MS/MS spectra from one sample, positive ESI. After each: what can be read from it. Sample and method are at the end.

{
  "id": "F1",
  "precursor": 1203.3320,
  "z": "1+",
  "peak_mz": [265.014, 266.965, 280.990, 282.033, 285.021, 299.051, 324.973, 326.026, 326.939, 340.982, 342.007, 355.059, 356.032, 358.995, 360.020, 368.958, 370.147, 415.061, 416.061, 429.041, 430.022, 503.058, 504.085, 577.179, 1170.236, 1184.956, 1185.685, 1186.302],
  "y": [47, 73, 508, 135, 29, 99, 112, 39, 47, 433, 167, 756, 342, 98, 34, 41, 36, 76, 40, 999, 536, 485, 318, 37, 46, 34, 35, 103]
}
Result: Likely siloxane background ion. This scan alone may not settle the call. Confidence 0.93. tR 25.7 min.

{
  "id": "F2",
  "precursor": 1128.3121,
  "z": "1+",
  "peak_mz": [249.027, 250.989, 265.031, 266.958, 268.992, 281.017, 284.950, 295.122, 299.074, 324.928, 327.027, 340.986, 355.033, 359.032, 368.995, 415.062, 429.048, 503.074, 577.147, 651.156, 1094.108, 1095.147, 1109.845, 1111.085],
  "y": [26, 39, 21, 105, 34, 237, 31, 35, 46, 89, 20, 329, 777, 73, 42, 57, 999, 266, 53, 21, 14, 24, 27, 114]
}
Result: Likely siloxane background ion. This scan alone may not settle the call. Confidence 0.93. tR 25.4 min.

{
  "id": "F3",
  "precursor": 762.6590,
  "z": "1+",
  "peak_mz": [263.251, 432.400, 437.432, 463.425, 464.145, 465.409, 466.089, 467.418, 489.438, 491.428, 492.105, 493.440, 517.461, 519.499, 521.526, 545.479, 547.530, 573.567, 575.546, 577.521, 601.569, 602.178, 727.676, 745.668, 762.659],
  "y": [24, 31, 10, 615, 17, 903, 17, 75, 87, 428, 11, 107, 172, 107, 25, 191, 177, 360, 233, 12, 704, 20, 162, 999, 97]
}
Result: Ion formula C47H88NO6+; adduct and structure open. This scan alone may not settle the call. tR 25.3 min.

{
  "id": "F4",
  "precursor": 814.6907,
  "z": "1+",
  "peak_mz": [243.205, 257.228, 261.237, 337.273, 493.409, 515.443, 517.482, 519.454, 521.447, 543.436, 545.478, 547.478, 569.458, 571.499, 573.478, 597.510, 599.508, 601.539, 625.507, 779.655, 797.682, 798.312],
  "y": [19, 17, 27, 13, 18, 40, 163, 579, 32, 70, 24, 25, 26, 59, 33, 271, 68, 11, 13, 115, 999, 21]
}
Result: Tentative composition C51H92NO6+. tR 25.6 min.

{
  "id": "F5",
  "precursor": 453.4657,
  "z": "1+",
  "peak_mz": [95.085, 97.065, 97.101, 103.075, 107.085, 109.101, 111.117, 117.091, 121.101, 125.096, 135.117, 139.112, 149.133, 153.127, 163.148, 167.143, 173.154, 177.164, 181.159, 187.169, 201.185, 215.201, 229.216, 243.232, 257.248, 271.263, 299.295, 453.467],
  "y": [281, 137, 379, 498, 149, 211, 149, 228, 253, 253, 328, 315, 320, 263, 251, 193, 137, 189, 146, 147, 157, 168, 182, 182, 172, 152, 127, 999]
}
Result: Tentative composition C30H61O2+. Confidence 0.81. tR 25.0 min.
Fragment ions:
- 95.085 = C7H11+
- 97.065 = C6H9O+
- 97.101 = C7H13+
- 103.075 = C5H11O2+
- 107.085 = C8H11+
- 109.101 = C8H13+
- 111.117 = C8H15+
- 117.091 = C6H13O2+
- 121.101 = C9H13+
- 125.096 = C8H13O+
- 135.117 = C10H15+
- 139.112 = C9H15O+
- 149.133 = C11H17+
- 153.127 = C10H17O+
- 163.148 = C12H19+
- 167.143 = C11H19O+
- 173.154 = C10H21O2+
- 177.164 = C13H21+
- 181.159 = C12H21O+
- 187.169 = C11H23O2+
- 201.185 = C12H25O2+
- 215.201 = C13H27O2+
- 229.216 = C14H29O2+
- 243.232 = C15H31O2+
- 257.248 = C16H33O2+
- 271.263 = C17H35O2+
- 299.295 = C19H39O2+
- 453.467 = precursor

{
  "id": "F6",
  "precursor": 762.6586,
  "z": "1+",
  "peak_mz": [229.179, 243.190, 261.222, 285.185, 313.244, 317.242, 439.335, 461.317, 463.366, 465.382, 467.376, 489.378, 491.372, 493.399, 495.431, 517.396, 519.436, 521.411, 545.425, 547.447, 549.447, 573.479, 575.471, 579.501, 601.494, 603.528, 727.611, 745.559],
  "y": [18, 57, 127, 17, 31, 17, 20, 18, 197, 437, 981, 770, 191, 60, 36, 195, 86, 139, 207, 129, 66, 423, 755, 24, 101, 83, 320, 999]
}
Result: Tentative composition C47H88NO6+. tR 25.5 min.

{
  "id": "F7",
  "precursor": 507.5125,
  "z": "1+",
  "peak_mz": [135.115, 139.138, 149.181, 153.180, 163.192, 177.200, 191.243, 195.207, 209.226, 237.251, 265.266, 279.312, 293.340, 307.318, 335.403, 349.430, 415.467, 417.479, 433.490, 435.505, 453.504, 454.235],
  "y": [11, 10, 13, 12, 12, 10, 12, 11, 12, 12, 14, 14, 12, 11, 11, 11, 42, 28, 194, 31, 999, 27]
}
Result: Candidate ion formulas, none certain: C34H67O2+, score 0.29. tR 25.0 min.

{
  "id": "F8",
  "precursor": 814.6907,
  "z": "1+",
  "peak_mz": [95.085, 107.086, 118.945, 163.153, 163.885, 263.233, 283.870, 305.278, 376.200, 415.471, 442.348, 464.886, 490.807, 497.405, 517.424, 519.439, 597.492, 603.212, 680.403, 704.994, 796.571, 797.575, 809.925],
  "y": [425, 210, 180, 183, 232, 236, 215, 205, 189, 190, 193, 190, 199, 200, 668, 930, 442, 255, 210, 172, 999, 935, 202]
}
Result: Ion formula C51H92NO6+; adduct and structure open. tR 25.6 min.

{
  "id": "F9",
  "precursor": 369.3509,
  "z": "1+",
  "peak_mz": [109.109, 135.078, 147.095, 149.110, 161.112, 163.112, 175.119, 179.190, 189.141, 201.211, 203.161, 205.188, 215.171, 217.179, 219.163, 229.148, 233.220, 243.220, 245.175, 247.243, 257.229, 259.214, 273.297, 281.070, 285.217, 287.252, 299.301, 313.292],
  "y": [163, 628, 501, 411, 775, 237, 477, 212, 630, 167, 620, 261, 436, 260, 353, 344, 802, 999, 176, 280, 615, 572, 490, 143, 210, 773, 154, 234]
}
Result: Ion formula C27H45+; adduct and structure open. This scan alone may not settle the call. Some main peaks are unassigned, so the spectrum may be mixed. tR 25.7 min.

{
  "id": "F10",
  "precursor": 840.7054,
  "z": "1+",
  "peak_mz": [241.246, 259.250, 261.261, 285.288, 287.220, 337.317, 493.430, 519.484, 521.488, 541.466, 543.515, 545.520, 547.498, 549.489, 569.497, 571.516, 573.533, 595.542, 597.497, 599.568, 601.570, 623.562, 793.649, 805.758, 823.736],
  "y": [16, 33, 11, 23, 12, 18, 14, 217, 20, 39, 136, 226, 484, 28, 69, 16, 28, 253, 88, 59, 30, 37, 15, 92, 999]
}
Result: Tentative composition C53H94NO6+. tR 25.8 min.

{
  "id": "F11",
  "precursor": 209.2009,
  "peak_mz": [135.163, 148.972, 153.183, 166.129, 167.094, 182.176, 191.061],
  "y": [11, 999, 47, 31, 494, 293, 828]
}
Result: Ion formula C13H25N2+; adduct and structure open. This scan alone may not settle the call. Some main peaks are unassigned, so the spectrum may be mixed. tR 25.5 min.

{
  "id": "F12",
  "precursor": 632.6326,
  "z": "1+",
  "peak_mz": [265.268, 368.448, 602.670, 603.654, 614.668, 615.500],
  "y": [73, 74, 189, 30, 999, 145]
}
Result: Ion formula C42H82NO2+; adduct and structure open. This scan alone may not settle the call. Some main peaks are unassigned, so the spectrum may be mixed. tR 25.1 min.

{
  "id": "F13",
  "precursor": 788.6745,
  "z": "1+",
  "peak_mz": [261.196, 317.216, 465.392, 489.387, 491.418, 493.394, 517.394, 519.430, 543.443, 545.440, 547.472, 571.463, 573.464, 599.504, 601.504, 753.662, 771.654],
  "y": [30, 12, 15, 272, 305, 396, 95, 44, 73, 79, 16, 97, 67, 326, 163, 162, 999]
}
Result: Tentative composition C49H90NO6+. This scan alone may not settle the call. tR 25.5 min.

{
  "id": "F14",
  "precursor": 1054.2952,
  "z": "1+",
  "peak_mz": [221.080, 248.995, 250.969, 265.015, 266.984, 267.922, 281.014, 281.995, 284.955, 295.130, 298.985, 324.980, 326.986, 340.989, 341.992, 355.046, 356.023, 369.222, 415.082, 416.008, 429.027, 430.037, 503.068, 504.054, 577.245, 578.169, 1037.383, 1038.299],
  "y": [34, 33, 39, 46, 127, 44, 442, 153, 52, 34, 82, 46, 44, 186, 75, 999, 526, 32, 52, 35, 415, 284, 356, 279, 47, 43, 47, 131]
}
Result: Likely siloxane background ion. This scan alone may not settle the call. Confidence 0.93. tR 24.9 min.

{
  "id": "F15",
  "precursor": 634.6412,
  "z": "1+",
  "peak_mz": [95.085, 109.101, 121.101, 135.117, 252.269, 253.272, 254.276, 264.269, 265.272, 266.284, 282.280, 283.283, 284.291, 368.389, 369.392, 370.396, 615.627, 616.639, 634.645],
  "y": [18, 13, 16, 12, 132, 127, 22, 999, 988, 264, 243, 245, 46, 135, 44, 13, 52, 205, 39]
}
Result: Likely inorganic or metal-containing ion. This scan alone may not settle the call. Confidence 0.78. tR 25.2 min.

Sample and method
Source: Homo sapiens
Extract: modified Folch chloroform/methanol
Method: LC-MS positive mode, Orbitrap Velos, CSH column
Material: plasma
Title: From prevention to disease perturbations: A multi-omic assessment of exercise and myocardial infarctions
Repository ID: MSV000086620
